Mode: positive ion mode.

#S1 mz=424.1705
120.081 : 999 (C8H10N+); 148.061 : 514 (C5H10NO4+); 231.113 : 400 (C13H15N2O2+); 102.055 : 307 (C4H8NO2+); 249.123 : 262 (C13H17N2O3+); 136.076 : 216 (C8H10NO+)
84.045 : 199 (C4H6NO+); 86.096 : 182 (C5H12N+); 130.050 : 164 (C5H8NO3+); 186.092 : 123 (C12H12NO+); 129.102 : 122 (C6H13N2O+); 249.161 : 81 (C14H21N2O2+)
121.084 : 68; 259.110 : 65
-> [M+H]+ of C19H25N3O8; a weak lead is Phe-Glu-Glu, NC(Cc1ccccc1)C(=O)NC(CCC(=O)O)C(=O)NC(CCC(=O)O)C(=O)O or something close to it. RT 47 s.
Chance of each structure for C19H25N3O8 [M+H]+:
Phe-Glu-Glu, NC(Cc1ccccc1)C(=O)NC(CCC(=O)O)C(=O)NC(CCC(=O)O)C(=O)O, p=0.39
Glu-Phe-Glu, NC(CCC(=O)O)C(=O)NC(Cc1ccccc1)C(=O)NC(CCC(=O)O)C(=O)O, p=0.09
not listed, p=0.52

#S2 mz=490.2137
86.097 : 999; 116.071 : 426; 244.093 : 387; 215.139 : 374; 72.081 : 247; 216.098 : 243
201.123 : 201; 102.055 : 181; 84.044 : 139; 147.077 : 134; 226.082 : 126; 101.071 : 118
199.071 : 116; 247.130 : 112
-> Fragments with one fitting formula: 147.077 C5H11N2O3+, 116.071 C5H10NO2+, 102.055 C4H8NO2+, 101.071 C4H9N2O+, 86.097 C5H12N+, 84.044 C4H6NO+, 72.081 C4H10N+. Commonly read as 86.097 (leucine or isoleucine immonium), though other structures fit. Formula candidates: C19H32N5O10+ 0.14. RT 32 s.

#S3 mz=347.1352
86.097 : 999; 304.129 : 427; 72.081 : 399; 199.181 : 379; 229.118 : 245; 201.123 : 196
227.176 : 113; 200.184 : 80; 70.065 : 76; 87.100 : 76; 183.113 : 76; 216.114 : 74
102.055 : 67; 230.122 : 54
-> Neutral losses: HNCO to 304.129. Formula candidates: C16H19N4O5+ 0.52. Top candidate: [M+H]+ of C16H18N4O5. Under C16H19N4O5+: peaks explained: 304.129 C15H18N3O4+, 216.114 C12H14N3O+, 183.113 C9H15N2O2+, 102.055 C4H8NO2+, 86.097 C5H12N+, 72.081 C4H10N+, 70.065 C4H8N+. RT 80 s.

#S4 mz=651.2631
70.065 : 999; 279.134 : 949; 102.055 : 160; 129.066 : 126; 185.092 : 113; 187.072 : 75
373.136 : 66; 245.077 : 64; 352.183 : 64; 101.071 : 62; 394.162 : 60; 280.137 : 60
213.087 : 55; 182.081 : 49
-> Fragments with one fitting formula: 129.066 C5H9N2O2+, 102.055 C4H8NO2+, 101.071 C4H9N2O+, 70.065 C4H8N+. Commonly read as 70.065 (proline immonium), though other structures fit. RT 78 s.

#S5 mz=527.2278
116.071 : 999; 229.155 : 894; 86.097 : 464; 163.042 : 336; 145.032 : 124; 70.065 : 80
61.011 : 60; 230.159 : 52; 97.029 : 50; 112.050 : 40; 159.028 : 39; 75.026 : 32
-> Fragments with one fitting formula: 116.071 C5H10NO2+, 97.029 C5H5O2+, 86.097 C5H12N+, 70.065 C4H8N+. Commonly read as 86.097 (leucine or isoleucine immonium), though other structures fit. RT 72 s.

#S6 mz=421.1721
159.092 : 999 (C10H11N2+); 130.065 : 399 (C9H8N+); 170.060 : 228 (C11H8NO+); 132.081 : 169 (C9H10N+); 74.060 : 168 (C3H8NO+); 288.134 : 165 (C15H18N3O3+)
72.081 : 150 (C4H10N+); 86.097 : 147 (C5H12N+); 235.093 : 141 (C8H15N2O6+); 170.096 : 121 (C12H12N+); 271.108 : 105 (C15H15N2O3+); 70.066 : 100 (C4H8N+)
404.145 : 99 (C19H22N3O7+); 260.140 : 95 (C14H18N3O2+)
-> [M+H]+ of C19H24N4O7; a weak lead is CC(O)C(NC(=O)C(N)Cc1c[nH]c2ccccc12)C(=O)NC(CC(=O)O)C(=O)O or something close to it. Class: Polypeptides. RT 66 s.
Chance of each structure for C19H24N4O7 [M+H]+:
CC(O)C(NC(=O)C(N)Cc1c[nH]c2ccccc12)C(=O)NC(CC(=O)O)C(=O)O, p=0.69
not listed, p=0.31

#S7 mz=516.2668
86.097 : 999 (C5H12N+); 70.065 : 878 (C4H8N+); 116.071 : 381 (C5H10NO2+); 183.150 : 355 (C10H19N2O+); 229.155 : 334 (C11H21N2O3+); 171.113 : 328 (C8H15N2O2+)
199.108 : 160 (C9H15N2O3+); 72.081 : 142 (C4H10N+); 187.072 : 137 (C7H11N2O4+); 211.144 : 119 (C11H19N2O2+); 188.070 : 106 (C11H10NO2+); 215.140 : 93 (C10H19N2O3+)
129.102 : 90 (C6H13N2O+); 143.118 : 87 (C7H15N2O+)
-> C22H38N5O9+; most likely C22H37N5O9 as [M+H]+. No structure assigned. This scan alone may not settle the call. RT 57 s.

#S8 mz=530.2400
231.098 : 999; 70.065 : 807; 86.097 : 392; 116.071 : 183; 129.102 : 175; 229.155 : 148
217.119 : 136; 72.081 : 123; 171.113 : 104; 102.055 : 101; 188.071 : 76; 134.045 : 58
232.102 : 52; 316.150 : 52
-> Fragments with one fitting formula: 129.102 C6H13N2O+, 116.071 C5H10NO2+, 102.055 C4H8NO2+, 86.097 C5H12N+, 72.081 C4H10N+, 70.065 C4H8N+. Commonly read as 86.097 (leucine or isoleucine immonium), 70.065 (proline immonium), though other structures fit. RT 51 s.

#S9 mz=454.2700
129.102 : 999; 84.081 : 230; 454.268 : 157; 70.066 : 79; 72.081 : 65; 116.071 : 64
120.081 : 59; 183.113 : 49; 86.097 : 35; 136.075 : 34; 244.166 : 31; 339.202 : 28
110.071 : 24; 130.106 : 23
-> Formula candidates: C26H36N3O4+ 0.79. Top candidate: [M+H]+ of C26H35N3O4. Under C26H36N3O4+: main product ions: 183.113 C9H15N2O2+, 129.102 C6H13N2O+, 120.081 C8H10N+, 116.071 C5H10NO2+, 84.081 C5H10N+, 72.081 C4H10N+, 70.066 C4H8N+. RT 72 s.

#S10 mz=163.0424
61.011 : 999 (C2H5S+); 75.027 : 837 (C3H7S+); 97.028 : 232 (C5H5O2+); 145.032 : 125 (C6H9O2S+); 139.982 : 98; 103.021 : 86 (C4H7OS+)
69.034 : 66 (C4H5O+); 116.966 : 43; 163.042 : 39 (C6H11O3S+ (precursor)); 57.034 : 27; 84.960 : 25; 117.055 : 20
-> Ion formula probably C6H11O3S+. RT 72 s.

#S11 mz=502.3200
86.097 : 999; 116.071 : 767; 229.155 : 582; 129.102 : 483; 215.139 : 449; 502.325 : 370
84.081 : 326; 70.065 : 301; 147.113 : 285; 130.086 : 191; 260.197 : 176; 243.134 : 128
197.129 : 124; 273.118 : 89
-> Fragments with one fitting formula: 147.113 C6H15N2O2+, 130.086 C6H12NO2+, 129.102 C6H13N2O+, 116.071 C5H10NO2+, 86.097 C5H12N+, 84.081 C5H10N+, 70.065 C4H8N+. Commonly read as 86.097 (leucine or isoleucine immonium), 84.081 (lysine or pipecolate immonium), 70.065 (proline immonium), though other structures fit. RT 53 s.

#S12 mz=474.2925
70.065 : 999 (C4H8N+); 245.113 : 797 (C10H17N2O5+); 72.081 : 790 (C4H10N+); 201.123 : 745 (C9H17N2O3+); 86.097 : 741 (C5H12N+); 474.293 : 596 (C21H40N5O7+ (precursor))
147.113 : 520 (C6H15N2O2+); 129.102 : 472 (C6H13N2O+); 229.118 : 442 (C10H17N2O4+); 116.071 : 345 (C5H10NO2+); 130.086 : 328 (C6H12NO2+); 84.081 : 290 (C5H10N+)
246.181 : 208 (C11H24N3O3+); 229.154 : 187 (C11H21N2O3+)
-> C21H40N5O7+; most likely C21H39N5O7 as [M+H]+. No structure assigned. This scan alone may not settle the call. RT 37 s.

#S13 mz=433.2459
116.071 : 999 (C5H10NO2+); 229.155 : 771 (C11H21N2O3+); 86.097 : 630 (C5H12N+); 188.071 : 351 (C11H10NO2+); 70.065 : 103 (C4H8N+); 205.097 : 102 (C11H13N2O2+)
146.060 : 59 (C9H8NO+); 72.081 : 52 (C4H10N+); 230.158 : 48; 89.060 : 44; 132.102 : 36; 74.060 : 32
102.055 : 30; 133.086 : 29
-> Ion formula probably C22H33N4O5+. The call may need more than this one scan. RT 52 s.

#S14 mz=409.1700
120.081 : 999 (C8H10N+); 147.076 : 749 (C5H11N2O3+); 136.076 : 622 (C8H10NO+); 130.050 : 535 (C5H8NO3+); 70.065 : 356 (C4H8N+); 235.108 : 320 (C12H15N2O3+)
86.097 : 267 (C5H12N+); 249.160 : 237 (C14H21N2O2+); 245.113 : 204 (C10H17N2O5+); 84.045 : 165 (C4H6NO+); 235.144 : 135 (C13H19N2O2+); 217.097 : 104 (C12H13N2O2+)
175.087 : 101 (C10H11N2O+); 129.102 : 95 (C6H13N2O+)
-> Likely Phe-Asp-Gln, NC(=O)CCC(NC(=O)C(CC(=O)O)NC(=O)C(N)Cc1ccccc1)C(=O)O or a close isomer (C18H24N4O7, [M+H]+). RT 36 s.
Chance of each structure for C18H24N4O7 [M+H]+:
Phe-Asp-Gln, NC(=O)CCC(NC(=O)C(CC(=O)O)NC(=O)C(N)Cc1ccccc1)C(=O)O, p=0.70
not listed, p=0.30

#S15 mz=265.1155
265.116 : 999 (C11H18N2NaO4+ (precursor)); 136.037 : 591 (C5H7NNaO2+); 150.077 : 377; 136.062 : 232; 122.071 : 141; 86.096 : 86 (C5H12N+)
120.081 : 61 (C8H10N+); 72.081 : 60 (C4H10N+); 70.065 : 40 (C4H8N+); 134.058 : 39 (C6H9NNaO+); 144.048 : 36; 149.032 : 36 (C5H6N2NaO2+)
129.102 : 32 (C6H13N2O+); 110.071 : 31
-> Ion formula probably C11H18N2NaO4+. Another ion of the same compound would help confirm this. RT 33 s.

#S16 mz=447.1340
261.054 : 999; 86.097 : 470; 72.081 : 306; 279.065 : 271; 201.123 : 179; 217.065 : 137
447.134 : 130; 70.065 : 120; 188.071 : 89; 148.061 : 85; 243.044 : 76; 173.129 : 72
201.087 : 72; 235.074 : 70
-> Formula candidates: C28H19N2O4+ 0.72; C20H23N4O6S+ 0.27. Top candidate: [M+H]+ of C28H18N2O4. Under C28H19N2O4+: fragments: 279.065 C17H11O4+, 261.054 C17H9O3+, 217.065 C16H9O+, 188.071 C11H10NO2+. RT 53 s.

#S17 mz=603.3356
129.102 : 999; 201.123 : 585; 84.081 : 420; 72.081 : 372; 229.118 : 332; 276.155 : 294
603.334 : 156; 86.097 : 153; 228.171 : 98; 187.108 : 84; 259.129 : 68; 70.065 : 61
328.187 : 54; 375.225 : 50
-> Fragments with one fitting formula: 129.102 C6H13N2O+, 86.097 C5H12N+, 84.081 C5H10N+, 72.081 C4H10N+, 70.065 C4H8N+. Commonly read as 86.097 (leucine or isoleucine immonium), 84.081 (lysine or pipecolate immonium), though other structures fit. Formula candidates: C26H47N6O10+ 0.15. RT 70 s.

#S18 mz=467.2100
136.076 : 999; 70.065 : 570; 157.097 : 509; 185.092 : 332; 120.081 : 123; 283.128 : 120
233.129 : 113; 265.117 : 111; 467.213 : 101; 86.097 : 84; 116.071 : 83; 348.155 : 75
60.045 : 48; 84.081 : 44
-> Fragments with one fitting formula: 157.097 C7H13N2O2+, 136.076 C8H10NO+, 120.081 C8H10N+, 116.071 C5H10NO2+, 86.097 C5H12N+, 70.065 C4H8N+. Commonly read as 136.076 (tyrosine immonium), 70.065 (proline immonium), though other structures fit. Formula candidates: C22H29F2N4O5+ 0.09; C16H31N6O10+ 0.09. RT 34 s.

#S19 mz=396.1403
120.081 : 999 (C8H10N+); 185.056 : 742 (C7H9N2O4+); 187.108 : 704 (C8H15N2O3+); 166.086 : 692 (C9H12NO2+); 136.076 : 397 (C8H10NO+); 203.066 : 361 (C7H11N2O5+)
72.081 : 360 (C4H10N+); 231.061 : 327 (C8H11N2O6+); 88.039 : 291 (C3H6NO2+); 86.097 : 244 (C5H12N+); 249.160 : 149 (C14H21N2O2+); 215.103 : 144 (C9H15N2O4+)
182.081 : 136 (C9H12NO3+); 165.055 : 111 (C9H9O3+)
-> [M+H]+ of C17H21N3O8; a weak lead is Asp-Asp-Phe, NC(CC(=O)O)C(=O)NC(CC(=O)O)C(=O)NC(Cc1ccccc1)C(=O)O or something close to it. Class: Polypeptides. RT 69 s.
Chance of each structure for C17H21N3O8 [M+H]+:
Asp-Asp-Phe, NC(CC(=O)O)C(=O)NC(CC(=O)O)C(=O)NC(Cc1ccccc1)C(=O)O, p=0.62
not listed, p=0.38

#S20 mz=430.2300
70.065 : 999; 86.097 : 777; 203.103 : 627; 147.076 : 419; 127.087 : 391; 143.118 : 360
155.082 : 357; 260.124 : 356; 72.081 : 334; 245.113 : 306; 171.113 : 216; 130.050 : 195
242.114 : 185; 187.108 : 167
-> Fragments with one fitting formula: 155.082 C7H11N2O2+, 147.076 C5H11N2O3+, 143.118 C7H15N2O+, 130.050 C5H8NO3+, 127.087 C6H11N2O+, 86.097 C5H12N+, 72.081 C4H10N+, 70.065 C4H8N+. Commonly read as 86.097 (leucine or isoleucine immonium), 70.065 (proline immonium), though other structures fit. Formula candidates: C18H32N5O7+ 0.49. RT 67 s.

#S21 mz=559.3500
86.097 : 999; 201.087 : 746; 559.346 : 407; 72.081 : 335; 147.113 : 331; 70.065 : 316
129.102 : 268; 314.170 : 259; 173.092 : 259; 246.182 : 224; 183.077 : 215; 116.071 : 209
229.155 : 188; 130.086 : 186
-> Fragments with one fitting formula: 173.092 C7H13N2O3+, 147.113 C6H15N2O2+, 129.102 C6H13N2O+, 116.071 C5H10NO2+, 86.097 C5H12N+, 72.081 C4H10N+, 70.065 C4H8N+. Commonly read as 86.097 (leucine or isoleucine immonium), 70.065 (proline immonium), though other structures fit. Formula candidates: C28H52N2O7P+ 0.22. RT 46 s.

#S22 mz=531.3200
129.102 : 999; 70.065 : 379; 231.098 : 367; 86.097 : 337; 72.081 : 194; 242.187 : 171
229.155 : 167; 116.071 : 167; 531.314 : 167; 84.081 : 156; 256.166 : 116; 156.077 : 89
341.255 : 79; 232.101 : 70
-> Fragments with one fitting formula: 156.077 C6H10N3O2+, 129.102 C6H13N2O+, 116.071 C5H10NO2+, 86.097 C5H12N+, 84.081 C5H10N+, 72.081 C4H10N+, 70.065 C4H8N+. Commonly read as 86.097 (leucine or isoleucine immonium), 84.081 (lysine or pipecolate immonium), 70.065 (proline immonium), though other structures fit. RT 46 s.

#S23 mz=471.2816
225.124 : 999 (C11H17N2O3+); 229.155 : 367 (C11H21N2O3+); 116.071 : 343 (C5H10NO2+); 243.134 : 339 (C11H19N2O4+); 112.076 : 232 (C6H10NO+); 70.065 : 211 (C4H8N+)
86.097 : 193 (C5H12N+); 110.071 : 116 (C5H8N3+); 324.145 : 66 (C16H22NO6+); 187.108 : 57 (C8H15N2O3+); 226.127 : 51; 179.118 : 44 (C10H15N2O+)
285.119 : 42 (C11H17N4O5+); 159.092 : 27
-> C22H39N4O7+; most likely C22H38N4O7 as [M+H]+. No structure assigned. RT 35 s.

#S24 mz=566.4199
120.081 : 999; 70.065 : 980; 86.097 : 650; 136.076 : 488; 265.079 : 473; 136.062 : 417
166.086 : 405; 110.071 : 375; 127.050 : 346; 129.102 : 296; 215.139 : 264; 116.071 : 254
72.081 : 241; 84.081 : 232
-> Fragments with one fitting formula: 136.076 C8H10NO+, 136.062 C5H6N5+, 129.102 C6H13N2O+, 127.050 C5H7N2O2+, 120.081 C8H10N+, 116.071 C5H10NO2+, 110.071 C5H8N3+, 86.097 C5H12N+, 84.081 C5H10N+, 72.081 C4H10N+, 70.065 C4H8N+. Commonly read as 136.076 (tyrosine immonium), 136.062 (protonated adenine), 120.081 (phenylalanine immonium), though other structures fit. RT 31 s.

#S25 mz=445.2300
70.065 : 999 (C4H8N+); 203.103 : 429 (C8H15N2O4+); 86.097 : 418 (C5H12N+); 332.145 : 170 (C13H22N3O7+); 72.081 : 147 (C4H10N+); 129.102 : 131 (C6H13N2O+)
235.093 : 122 (C8H15N2O6+); 183.149 : 114 (C10H19N2O+); 445.231 : 102 (C19H33N4O8+ (precursor)); 211.144 : 100 (C11H19N2O2+); 116.070 : 99 (C5H10NO2+); 199.108 : 84 (C9H15N2O3+)
215.139 : 79 (C10H19N2O3+); 84.081 : 78 (C5H10N+)
-> [M+H]+ of C19H32N4O8; a weak lead is CCC(C)C(NC(=O)C1CCCN1C(=O)C(N)CO)C(=O)NC(CCC(=O)O)C(=O)O or something close to it. RT 58 s.

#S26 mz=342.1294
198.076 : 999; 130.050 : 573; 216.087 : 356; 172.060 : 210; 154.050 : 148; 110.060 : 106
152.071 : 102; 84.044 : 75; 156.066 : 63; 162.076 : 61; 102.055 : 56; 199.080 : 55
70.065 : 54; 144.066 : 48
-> Formula candidates: C14H20N3O7+ 0.69. Top candidate: [M+H]+ of C14H19N3O7. Under C14H20N3O7+: assigned ions: 216.087 C9H14NO5+, 198.076 C9H12NO4+, 172.060 C7H10NO4+, 162.076 C6H12NO4+, 156.066 C7H10NO3+, 154.050 C7H8NO3+, 152.071 C8H10NO2+, 144.066 C6H10NO3+, 130.050 C5H8NO3+, 110.060 C6H8NO+, 102.055 C4H8NO2+, 84.044 C4H6NO+, 70.065 C4H8N+. RT 51 s.

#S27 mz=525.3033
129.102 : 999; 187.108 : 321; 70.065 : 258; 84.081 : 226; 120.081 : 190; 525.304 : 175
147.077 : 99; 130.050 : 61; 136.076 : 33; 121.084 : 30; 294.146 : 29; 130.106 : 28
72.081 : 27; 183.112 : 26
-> Fragments with one fitting formula: 147.077 C5H11N2O3+, 130.050 C5H8NO3+, 129.102 C6H13N2O+, 120.081 C8H10N+, 84.081 C5H10N+, 70.065 C4H8N+. Commonly read as 120.081 (phenylalanine immonium), 84.081 (lysine or pipecolate immonium), 70.065 (proline immonium), though other structures fit. Formula candidates: C24H41N6O7+ 0.12. RT 52 s.

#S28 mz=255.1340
193.134 : 999 (C11H17N2O+); 194.118 : 445 (C11H16NO2+); 211.144 : 395 (C11H19N2O2+); 176.107 : 392 (C11H14NO+); 112.076 : 318 (C6H10NO+); 89.060 : 187 (C4H9O2+)
148.076 : 171 (C9H10NO+); 100.076 : 117 (C5H10NO+); 133.086 : 114 (C6H13O3+); 239.149 : 102; 111.044 : 68 (C6H7O2+); 87.044 : 63 (C4H7O2+)
194.137 : 57; 165.139 : 54 (C10H17N2+)
-> C12H19N2O4+; most likely C12H18N2O4 as [M+H]+. No structure assigned. RT 58 s.

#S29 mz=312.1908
70.065 : 999 (C4H8N+); 136.076 : 653 (C8H10NO+); 215.139 : 507 (C10H19N2O3+); 213.123 : 373 (C10H17N2O3+); 312.191 : 279 (C15H26N3O4+ (precursor)); 197.128 : 226 (C10H17N2O2+)
169.134 : 210 (C9H17N2O+); 120.081 : 127 (C8H10N+); 72.081 : 124 (C4H10N+); 86.096 : 124 (C5H12N+); 116.071 : 118 (C5H10NO2+); 84.045 : 89 (C4H6NO+)
164.057 : 84; 104.053 : 78
-> Likely Val-pro-pro, CC(C)C(N)C(=O)N1CCCC1C(=O)N1CCCC1C(=O)O or a close isomer (C15H25N3O4, [M+H]+). Class: Polypeptides. RT 39 s.
Chance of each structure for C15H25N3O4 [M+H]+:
Val-pro-pro, CC(C)C(N)C(=O)N1CCCC1C(=O)N1CCCC1C(=O)O, p=0.71
not listed, p=0.29

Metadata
Source given for the study: environmental samples
Mass spectrometer: Q Exactive
Preparation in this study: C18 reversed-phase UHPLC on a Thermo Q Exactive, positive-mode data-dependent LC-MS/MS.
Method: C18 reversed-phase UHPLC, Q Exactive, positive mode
Study: EMP 500 Metabolomics
Tags: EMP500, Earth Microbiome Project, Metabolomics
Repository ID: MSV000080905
